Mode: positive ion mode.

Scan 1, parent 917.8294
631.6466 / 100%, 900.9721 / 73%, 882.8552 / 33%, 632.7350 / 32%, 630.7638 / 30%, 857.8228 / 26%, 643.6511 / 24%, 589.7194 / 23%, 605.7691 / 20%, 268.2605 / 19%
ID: Best ion formula, uncertain: C57H109N2O6+. Another ion of the same compound would help confirm this. Retention time: 1692 s.

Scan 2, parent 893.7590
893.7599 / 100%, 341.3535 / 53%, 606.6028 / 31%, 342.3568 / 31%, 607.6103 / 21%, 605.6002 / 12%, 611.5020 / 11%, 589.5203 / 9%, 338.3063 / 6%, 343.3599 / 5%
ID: Best ion formula, uncertain: C56H102NaO6+. Retention time: 1689 s.

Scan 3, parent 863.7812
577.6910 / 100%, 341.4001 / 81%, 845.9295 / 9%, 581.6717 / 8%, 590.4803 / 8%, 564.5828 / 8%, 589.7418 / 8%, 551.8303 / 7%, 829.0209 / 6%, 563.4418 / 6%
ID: Best ion formula, uncertain: C53H103N2O6+. Another ion of the same compound would help confirm this. Retention time: 1669 s.

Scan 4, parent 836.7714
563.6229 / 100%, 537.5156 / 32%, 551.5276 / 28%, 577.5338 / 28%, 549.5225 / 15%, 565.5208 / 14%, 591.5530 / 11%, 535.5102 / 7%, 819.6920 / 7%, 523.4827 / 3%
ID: Best ion formula, uncertain: C52H102NO6+. Retention time: 1686 s.

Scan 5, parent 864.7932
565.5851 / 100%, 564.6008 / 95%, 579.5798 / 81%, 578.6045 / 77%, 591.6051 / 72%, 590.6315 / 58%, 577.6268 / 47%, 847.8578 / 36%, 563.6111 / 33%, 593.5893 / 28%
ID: Best ion formula, uncertain: C54H104NO6+. What was isolated is the M+2 isotope of that ion. Retention time: 1686 s.

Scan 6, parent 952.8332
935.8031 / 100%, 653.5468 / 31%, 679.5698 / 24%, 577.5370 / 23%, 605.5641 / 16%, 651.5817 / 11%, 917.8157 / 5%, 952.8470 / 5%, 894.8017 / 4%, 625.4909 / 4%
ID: Ion formula C61H110NO6+; adduct and structure open. This scan alone may not settle the call. Retention time: 1687 s.

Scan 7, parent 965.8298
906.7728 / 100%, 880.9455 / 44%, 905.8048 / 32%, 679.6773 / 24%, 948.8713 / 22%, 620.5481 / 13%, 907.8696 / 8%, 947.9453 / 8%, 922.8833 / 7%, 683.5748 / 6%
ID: Best ion formula, uncertain: C61H109N2O6+. Another ion of the same compound would help confirm this. Confidence 0.63. Retention time: 1664 s.
Fragment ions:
- 906.7728 = C59H102O6+•
- 683.5748 = C43H75N2O4+
- 679.6773 = C48H87O+
- 620.5481 = C38H72N2O4+•

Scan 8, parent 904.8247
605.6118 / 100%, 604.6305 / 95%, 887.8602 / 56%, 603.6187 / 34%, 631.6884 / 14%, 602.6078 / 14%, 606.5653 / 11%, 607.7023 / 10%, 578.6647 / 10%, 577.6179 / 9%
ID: Ion formula C57H108NO6+; adduct and structure open. What was isolated is the M+2 isotope of that ion. Retention time: 1700 s.

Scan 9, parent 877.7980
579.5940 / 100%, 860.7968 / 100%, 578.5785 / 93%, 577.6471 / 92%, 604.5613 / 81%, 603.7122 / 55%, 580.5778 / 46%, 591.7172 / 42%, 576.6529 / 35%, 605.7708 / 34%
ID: Best ion formula, uncertain: C54H105N2O6+. Another ion of the same compound would help confirm this. Retention time: 1683 s.

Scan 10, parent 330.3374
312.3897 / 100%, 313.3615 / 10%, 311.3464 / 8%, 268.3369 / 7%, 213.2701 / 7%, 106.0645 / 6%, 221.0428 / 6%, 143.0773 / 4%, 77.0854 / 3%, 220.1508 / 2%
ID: Ion formula C20H44NO2+; adduct and structure open. Much of the strong signal is not assigned to this ion. Retention time: 1662 s.

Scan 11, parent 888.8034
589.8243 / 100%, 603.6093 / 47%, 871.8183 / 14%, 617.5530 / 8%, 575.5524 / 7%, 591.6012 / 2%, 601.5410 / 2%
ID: Best ion formula, uncertain: C56H106NO6+. Much of the strong signal is not assigned to this ion. Retention time: 1681 s.

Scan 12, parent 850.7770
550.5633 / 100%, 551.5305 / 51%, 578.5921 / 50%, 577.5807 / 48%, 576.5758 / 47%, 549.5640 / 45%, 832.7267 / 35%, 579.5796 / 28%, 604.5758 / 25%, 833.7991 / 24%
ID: Best ion formula, uncertain: C53H102NO6+. What was isolated is the M+2 isotope of that ion. Retention time: 1668 s.

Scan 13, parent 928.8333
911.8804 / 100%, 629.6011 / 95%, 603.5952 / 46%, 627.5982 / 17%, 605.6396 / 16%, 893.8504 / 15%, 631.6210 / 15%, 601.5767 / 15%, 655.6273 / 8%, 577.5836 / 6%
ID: Best ion formula, uncertain: C59H110NO6+. Retention time: 1702 s.

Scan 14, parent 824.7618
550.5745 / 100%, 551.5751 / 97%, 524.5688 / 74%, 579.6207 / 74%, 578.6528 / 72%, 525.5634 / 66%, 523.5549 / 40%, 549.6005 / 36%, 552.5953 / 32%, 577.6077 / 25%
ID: Best ion formula, uncertain: C51H100NO6+. What was isolated is the M+2 isotope of that ion. Retention time: 1669 s.

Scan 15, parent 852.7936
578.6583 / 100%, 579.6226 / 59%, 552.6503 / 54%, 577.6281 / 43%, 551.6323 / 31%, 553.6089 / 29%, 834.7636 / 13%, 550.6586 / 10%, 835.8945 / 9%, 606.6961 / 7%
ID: Best ion formula, uncertain: C53H104NO6+. What was isolated is the M+2 isotope of that ion. Retention time: 1695 s.

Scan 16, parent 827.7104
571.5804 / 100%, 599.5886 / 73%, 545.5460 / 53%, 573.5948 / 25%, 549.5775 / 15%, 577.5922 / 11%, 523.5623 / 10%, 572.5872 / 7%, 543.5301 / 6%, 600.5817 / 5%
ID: Ion formula C51H96NaO6+; adduct and structure open. This scan alone may not settle the call. Retention time: 1671 s.

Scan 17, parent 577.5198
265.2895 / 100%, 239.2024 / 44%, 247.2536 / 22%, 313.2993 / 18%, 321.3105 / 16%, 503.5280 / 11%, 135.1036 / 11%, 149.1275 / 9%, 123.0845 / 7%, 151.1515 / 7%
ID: Best ion formula, uncertain: C37H69O4+. Retention time: 1696 s.

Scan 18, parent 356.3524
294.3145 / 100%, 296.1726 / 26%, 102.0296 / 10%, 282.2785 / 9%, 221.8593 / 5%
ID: Best ion formula, uncertain: C22H46NO2+. Retention time: 1670 s.

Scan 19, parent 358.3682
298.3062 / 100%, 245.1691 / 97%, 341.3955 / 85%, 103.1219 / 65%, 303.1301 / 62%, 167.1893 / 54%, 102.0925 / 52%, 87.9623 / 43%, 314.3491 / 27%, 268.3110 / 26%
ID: Best ion formula, uncertain: C22H48NO2+. Much of the strong signal is not assigned to this ion. Retention time: 1672 s.

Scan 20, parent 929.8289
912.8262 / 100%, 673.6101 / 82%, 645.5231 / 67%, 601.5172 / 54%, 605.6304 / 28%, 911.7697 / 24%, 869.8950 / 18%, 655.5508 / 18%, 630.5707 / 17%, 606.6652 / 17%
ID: Best ion formula, uncertain: C58H109N2O6+. Another ion of the same compound would help confirm this. Confidence 0.85. Retention time: 1687 s.
Fragment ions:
- 912.8262 = C58H108N2O5+•
- 673.6101 = C39H81N2O6+
- 645.5231 = C39H69N2O5+
- 601.5172 = C34H69N2O6+

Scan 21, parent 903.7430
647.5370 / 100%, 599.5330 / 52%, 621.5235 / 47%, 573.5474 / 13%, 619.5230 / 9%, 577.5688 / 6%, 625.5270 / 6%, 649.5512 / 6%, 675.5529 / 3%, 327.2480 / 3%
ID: Best ion formula, uncertain: C57H100NaO6+. Retention time: 1664 s.
Fragment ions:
- 647.5370 = C42H72NaO3+
- 573.5474 = C35H73O5+

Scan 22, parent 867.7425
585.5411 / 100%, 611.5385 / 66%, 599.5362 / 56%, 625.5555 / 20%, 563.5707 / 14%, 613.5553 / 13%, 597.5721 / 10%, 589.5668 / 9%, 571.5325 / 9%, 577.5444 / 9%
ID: Ion formula C54H100NaO6+; adduct and structure open. This scan alone may not settle the call. Retention time: 1683 s.

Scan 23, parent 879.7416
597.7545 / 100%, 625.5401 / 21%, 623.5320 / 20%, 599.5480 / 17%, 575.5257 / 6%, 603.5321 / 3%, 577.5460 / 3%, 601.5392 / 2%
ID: Ion formula C55H100NaO6+; adduct and structure open. This scan alone may not settle the call. Much of the strong signal is not assigned to this ion. Retention time: 1673 s.

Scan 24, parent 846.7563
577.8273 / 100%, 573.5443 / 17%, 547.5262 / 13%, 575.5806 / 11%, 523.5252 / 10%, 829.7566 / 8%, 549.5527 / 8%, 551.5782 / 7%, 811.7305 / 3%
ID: Ion formula C53H100NO6+; adduct and structure open. This scan alone may not settle the call. Much of the strong signal is not assigned to this ion. Retention time: 1659 s.

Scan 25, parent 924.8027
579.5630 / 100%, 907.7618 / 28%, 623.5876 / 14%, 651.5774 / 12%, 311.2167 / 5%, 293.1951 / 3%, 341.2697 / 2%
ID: Best ion formula, uncertain: C59H106NO6+. This scan alone may not settle the call. Retention time: 1683 s.

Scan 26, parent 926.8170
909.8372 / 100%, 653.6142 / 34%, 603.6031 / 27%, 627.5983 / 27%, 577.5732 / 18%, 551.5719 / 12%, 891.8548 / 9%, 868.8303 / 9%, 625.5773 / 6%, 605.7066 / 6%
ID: Ion formula C59H108NO6+; adduct and structure open. This scan alone may not settle the call. Retention time: 1685 s.

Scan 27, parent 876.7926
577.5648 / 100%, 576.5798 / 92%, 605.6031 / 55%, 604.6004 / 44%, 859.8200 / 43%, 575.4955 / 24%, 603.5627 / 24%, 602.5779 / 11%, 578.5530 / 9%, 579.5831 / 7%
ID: Best ion formula, uncertain: C55H104NO6+. What was isolated is the M+2 isotope of that ion. Retention time: 1670 s.

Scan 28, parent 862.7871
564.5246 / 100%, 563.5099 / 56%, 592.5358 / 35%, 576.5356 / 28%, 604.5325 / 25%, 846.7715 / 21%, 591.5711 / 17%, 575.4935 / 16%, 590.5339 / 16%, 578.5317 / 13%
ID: Ion formula C54H104NO6+; adduct and structure open. Retention time: 1678 s.

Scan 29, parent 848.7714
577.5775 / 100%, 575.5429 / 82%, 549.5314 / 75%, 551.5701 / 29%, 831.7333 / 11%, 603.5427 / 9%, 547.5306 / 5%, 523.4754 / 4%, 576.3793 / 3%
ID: Best ion formula, uncertain: C53H102NO6+. Retention time: 1676 s.

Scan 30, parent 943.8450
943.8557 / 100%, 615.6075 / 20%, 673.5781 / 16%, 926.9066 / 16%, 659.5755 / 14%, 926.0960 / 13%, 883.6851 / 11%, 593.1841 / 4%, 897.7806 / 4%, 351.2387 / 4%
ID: Best ion formula, uncertain: C59H111N2O6+. Another ion of the same compound would help confirm this. Retention time: 1692 s.

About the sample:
Source: Homo sapiens
Instrument: LTQ Orbitrap Velos
Study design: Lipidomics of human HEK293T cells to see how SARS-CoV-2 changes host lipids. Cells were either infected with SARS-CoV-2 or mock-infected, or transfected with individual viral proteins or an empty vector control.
Sample: time: 48 h; treatment: viral protein orf6 plasmid; material: cells; strain: HEK293T
Dataset: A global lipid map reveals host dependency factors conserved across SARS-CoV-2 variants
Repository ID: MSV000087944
